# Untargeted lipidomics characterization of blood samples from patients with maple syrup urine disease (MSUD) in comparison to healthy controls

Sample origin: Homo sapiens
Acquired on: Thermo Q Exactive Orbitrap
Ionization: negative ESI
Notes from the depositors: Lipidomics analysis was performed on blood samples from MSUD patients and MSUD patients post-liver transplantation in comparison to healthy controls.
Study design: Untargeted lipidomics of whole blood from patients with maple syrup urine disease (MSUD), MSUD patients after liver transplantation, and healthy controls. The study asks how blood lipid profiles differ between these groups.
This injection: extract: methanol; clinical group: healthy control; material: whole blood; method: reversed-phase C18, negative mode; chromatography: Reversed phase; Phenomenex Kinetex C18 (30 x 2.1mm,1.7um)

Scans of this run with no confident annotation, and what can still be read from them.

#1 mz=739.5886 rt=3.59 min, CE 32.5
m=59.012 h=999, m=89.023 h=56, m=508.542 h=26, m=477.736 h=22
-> Tentative composition C47H79O6-. Much of the strong signal is not assigned to this ion.

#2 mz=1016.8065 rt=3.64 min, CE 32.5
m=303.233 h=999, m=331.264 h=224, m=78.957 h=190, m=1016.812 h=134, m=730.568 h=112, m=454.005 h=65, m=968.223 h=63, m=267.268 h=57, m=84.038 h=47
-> Tentative composition C61H111NO8P-. (p = 0.59).
Peak assignments: 1016.812: C61H111NO8P- (precursor); 730.568: C45H79O5P-•; 331.264: C22H35O2-; 303.233: C20H31O2-; 267.268: C18H35O-

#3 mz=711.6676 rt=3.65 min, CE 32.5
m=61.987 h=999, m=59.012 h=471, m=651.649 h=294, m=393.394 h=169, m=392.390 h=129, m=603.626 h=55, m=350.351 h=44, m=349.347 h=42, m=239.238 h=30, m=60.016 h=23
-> Tentative composition C44H88NO5-. What was isolated is the M+1 isotope of that ion.
